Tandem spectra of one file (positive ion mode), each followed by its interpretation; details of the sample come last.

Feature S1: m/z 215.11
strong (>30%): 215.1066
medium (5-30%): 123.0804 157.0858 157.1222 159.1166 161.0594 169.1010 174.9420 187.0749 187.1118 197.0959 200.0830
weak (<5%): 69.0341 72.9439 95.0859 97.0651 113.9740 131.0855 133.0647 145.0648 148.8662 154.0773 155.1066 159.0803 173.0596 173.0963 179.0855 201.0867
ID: Small ions: 157.1222 C9H17O2+, 155.1066 C9H15O2+, 123.0804 C8H11O+, 97.0651 C6H9O+. Formula: undetermined. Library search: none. It comes off at 3960 s.

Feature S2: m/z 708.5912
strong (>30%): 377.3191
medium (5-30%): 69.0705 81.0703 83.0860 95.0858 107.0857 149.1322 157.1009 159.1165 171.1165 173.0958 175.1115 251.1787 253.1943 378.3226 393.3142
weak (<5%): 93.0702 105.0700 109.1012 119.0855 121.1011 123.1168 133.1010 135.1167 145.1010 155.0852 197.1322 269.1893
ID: Small ions: 171.1165 C13H15+, 159.1165 C12H15+, 157.1009 C12H13+, 149.1322 C11H17+, 107.0857 C8H11+, 95.0858 C7H11+. Formula: undetermined. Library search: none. It comes off at 3961 s.

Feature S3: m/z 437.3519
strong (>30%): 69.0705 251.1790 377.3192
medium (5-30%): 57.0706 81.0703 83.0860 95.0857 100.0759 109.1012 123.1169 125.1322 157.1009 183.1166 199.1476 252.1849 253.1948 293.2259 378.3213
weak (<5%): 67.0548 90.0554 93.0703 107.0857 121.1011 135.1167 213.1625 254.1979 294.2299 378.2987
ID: Small ions: 157.1009 C12H13+, 125.1322 C9H17+, 123.1169 C9H15+, 109.1012 C8H13+, 100.0759 C5H10NO+, 95.0857 C7H11+. Formula: undetermined. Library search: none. It comes off at 3965 s.

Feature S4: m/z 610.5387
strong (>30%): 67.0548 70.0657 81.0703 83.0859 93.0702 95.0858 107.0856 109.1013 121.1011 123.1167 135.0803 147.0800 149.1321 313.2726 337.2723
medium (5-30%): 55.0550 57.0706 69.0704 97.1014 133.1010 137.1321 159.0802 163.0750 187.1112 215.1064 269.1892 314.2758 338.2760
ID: Small ions: 149.1321 C11H17+, 147.0800 C10H11O+, 137.1321 C10H17+, 135.0803 C9H11O+, 133.1010 C10H13+, 123.1167 C9H15+, 109.1013 C8H13+, 107.0856 C8H11+, 97.1014 C7H13+, 95.0858 C7H11+, 93.0702 C7H9+. Formula: undetermined. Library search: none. It comes off at 3967 s.

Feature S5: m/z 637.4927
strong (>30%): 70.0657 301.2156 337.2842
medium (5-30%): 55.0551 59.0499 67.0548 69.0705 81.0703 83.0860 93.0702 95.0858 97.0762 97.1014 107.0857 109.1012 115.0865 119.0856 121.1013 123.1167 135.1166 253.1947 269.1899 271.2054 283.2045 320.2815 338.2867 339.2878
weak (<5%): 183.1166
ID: Small ions: 135.1166 C10H15+, 123.1167 C9H15+, 119.0856 C9H11+, 115.0865 C5H11N2O+, 109.1012 C8H13+, 107.0857 C8H11+, 97.1014 C7H13+, 97.0762 C5H9N2+, 95.0858 C7H11+, 93.0702 C7H9+. Formula: undetermined. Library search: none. It comes off at 3974 s.

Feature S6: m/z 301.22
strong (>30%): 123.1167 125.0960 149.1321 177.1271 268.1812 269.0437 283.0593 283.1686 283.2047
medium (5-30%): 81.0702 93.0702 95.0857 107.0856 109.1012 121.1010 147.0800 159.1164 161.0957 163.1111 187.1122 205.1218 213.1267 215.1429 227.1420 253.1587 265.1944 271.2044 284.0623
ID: Small ions: 125.0960 C8H13O+, 123.1167 C9H15+, 109.1012 C8H13+, 95.0857 C7H11+, 93.0702 C7H9+, 81.0702 C6H9+. Formula: undetermined. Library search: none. It comes off at 3975 s.

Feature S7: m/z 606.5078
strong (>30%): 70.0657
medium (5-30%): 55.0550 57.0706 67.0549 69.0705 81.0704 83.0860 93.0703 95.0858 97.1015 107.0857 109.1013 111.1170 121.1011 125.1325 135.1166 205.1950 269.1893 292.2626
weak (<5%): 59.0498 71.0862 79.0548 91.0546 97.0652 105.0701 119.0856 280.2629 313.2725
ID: Small ions: 135.1166 C10H15+, 125.1325 C9H17+, 111.1170 C8H15+, 109.1013 C8H13+, 107.0857 C8H11+, 97.1015 C7H13+, 95.0858 C7H11+. Formula: undetermined. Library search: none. It comes off at 3979 s.

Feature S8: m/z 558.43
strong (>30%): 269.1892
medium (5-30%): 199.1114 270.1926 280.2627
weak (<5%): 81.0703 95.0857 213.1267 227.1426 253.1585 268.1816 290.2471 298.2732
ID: Formula: undetermined. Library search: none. It comes off at 3980 s.

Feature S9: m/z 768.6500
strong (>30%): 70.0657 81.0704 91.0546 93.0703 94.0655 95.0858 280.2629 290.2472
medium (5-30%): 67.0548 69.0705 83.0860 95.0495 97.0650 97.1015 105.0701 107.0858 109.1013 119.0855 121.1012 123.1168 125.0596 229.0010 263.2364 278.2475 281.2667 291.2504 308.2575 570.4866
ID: Small ions: 125.0596 C7H9O2+, 123.1168 C9H15+, 119.0855 C9H11+, 109.1013 C8H13+, 107.0858 C8H11+, 105.0701 C8H9+, 97.1015 C7H13+, 97.0650 C6H9O+, 95.0858 C7H11+, 95.0495 C6H7O+, 94.0655 C6H8N+. Formula: undetermined. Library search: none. It comes off at 3980 s.

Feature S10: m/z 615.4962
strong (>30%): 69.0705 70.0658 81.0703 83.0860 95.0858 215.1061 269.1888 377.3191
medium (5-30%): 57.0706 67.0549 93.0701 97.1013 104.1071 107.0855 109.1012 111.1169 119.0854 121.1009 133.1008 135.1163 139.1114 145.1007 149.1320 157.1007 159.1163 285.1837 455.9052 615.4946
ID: Small ions: 159.1163 C12H15+, 157.1007 C12H13+, 149.1320 C11H17+, 145.1007 C11H13+, 139.1114 C9H15O+, 135.1163 C10H15+, 133.1008 C10H13+, 119.0854 C9H11+, 111.1169 C8H15+, 109.1012 C8H13+, 107.0855 C8H11+, 104.1071 C5H14NO+, 97.1013 C7H13+, 95.0858 C7H11+, 93.0701 C7H9+. Formula: undetermined. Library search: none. It comes off at 3996 s.

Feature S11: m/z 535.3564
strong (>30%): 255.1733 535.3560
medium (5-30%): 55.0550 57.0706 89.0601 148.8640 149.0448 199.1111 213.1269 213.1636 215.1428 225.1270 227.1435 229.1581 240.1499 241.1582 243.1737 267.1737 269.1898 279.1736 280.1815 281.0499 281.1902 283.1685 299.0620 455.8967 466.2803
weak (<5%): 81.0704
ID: Formula: undetermined. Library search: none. It comes off at 3998 s.

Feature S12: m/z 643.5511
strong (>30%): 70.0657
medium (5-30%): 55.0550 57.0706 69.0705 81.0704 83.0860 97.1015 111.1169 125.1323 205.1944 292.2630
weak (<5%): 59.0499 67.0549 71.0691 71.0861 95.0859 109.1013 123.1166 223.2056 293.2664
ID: Small ions: 125.1323 C9H17+, 111.1169 C8H15+, 97.1015 C7H13+. Formula: undetermined. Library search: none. It comes off at 4009 s.

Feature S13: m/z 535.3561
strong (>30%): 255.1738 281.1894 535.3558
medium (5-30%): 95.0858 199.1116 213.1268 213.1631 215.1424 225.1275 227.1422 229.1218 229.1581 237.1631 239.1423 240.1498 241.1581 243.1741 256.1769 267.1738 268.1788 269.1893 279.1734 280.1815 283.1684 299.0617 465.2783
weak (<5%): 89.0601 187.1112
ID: Small ions: 95.0858 C7H11+. Formula: undetermined. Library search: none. It comes off at 4018 s.

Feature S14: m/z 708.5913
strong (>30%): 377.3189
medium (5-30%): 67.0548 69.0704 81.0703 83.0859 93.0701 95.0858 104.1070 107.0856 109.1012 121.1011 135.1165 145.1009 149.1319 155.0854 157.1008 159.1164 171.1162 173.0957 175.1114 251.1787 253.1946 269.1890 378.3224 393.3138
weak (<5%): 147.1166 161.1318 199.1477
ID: Small ions: 171.1162 C13H15+, 159.1164 C12H15+, 157.1008 C12H13+, 155.0854 C12H11+, 149.1319 C11H17+, 145.1009 C11H13+, 135.1165 C10H15+, 109.1012 C8H13+, 107.0856 C8H11+, 104.1070 C5H14NO+, 95.0858 C7H11+, 93.0701 C7H9+. Formula: undetermined. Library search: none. It comes off at 4023 s.

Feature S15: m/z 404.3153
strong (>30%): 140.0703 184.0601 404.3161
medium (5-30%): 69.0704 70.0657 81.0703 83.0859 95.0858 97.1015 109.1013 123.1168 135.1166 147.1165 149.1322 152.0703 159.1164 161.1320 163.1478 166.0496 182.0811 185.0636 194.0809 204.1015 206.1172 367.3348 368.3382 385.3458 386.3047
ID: Small ions: 163.1478 C12H19+, 161.1320 C12H17+, 159.1164 C12H15+, 152.0703 C8H10NO2+, 149.1322 C11H17+, 147.1165 C11H15+, 140.0703 C7H10NO2+, 135.1166 C10H15+, 123.1168 C9H15+, 109.1013 C8H13+, 97.1015 C7H13+, 95.0858 C7H11+. Formula: undetermined. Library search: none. It comes off at 4031 s.

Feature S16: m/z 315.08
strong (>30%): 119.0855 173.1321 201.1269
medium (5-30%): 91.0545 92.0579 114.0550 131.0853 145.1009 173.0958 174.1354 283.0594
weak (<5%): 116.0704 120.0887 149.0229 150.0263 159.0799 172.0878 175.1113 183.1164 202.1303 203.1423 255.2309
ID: Small ions: 145.1009 C11H13+, 131.0853 C10H11+, 119.0855 C9H11+, 114.0550 C5H8NO2+, 91.0545 C7H7+. Formula: undetermined. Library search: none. It comes off at 4039 s.

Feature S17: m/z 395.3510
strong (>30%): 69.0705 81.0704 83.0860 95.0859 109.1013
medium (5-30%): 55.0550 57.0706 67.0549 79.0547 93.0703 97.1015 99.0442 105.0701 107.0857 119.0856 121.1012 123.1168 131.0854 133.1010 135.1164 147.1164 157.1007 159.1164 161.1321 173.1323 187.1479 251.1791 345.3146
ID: Small ions: 173.1323 C13H17+, 161.1321 C12H17+, 159.1164 C12H15+, 157.1007 C12H13+, 147.1164 C11H15+, 135.1164 C10H15+, 133.1010 C10H13+, 131.0854 C10H11+, 123.1168 C9H15+, 119.0856 C9H11+, 109.1013 C8H13+, 107.0857 C8H11+, 105.0701 C8H9+, 99.0442 C5H7O2+, 97.1015 C7H13+, 95.0859 C7H11+. Formula: undetermined. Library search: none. It comes off at 4045 s.

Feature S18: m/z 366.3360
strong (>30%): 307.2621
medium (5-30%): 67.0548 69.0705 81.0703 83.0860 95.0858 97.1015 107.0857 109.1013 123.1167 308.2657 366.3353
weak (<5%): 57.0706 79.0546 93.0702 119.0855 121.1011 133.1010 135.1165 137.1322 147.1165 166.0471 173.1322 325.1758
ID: Small ions: 123.1167 C9H15+, 109.1013 C8H13+, 107.0857 C8H11+, 97.1015 C7H13+, 95.0858 C7H11+. Formula: undetermined. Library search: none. It comes off at 4046 s.

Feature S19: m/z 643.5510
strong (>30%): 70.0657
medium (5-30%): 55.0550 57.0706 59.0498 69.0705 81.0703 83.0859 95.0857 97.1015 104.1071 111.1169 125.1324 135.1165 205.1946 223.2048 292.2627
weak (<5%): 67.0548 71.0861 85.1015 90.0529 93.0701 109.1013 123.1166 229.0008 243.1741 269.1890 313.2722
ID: Small ions: 135.1165 C10H15+, 125.1324 C9H17+, 111.1169 C8H15+, 104.1071 C5H14NO+, 97.1015 C7H13+, 95.0857 C7H11+. Formula: undetermined. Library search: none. It comes off at 4051 s.

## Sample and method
Sample origin: Aspergillus wentii
Acquired on: Q Exactive
Study design: Fungal artificial chromosome mass spectrometry (FAC-MS) study in which Aspergillus species extracts are used to detect metabolites from heterologously expressed biosynthetic gene clusters. Runs cover A. aculeatus, A. terreus and A. wentii, four each.
Data set: FAC-MS A terreus
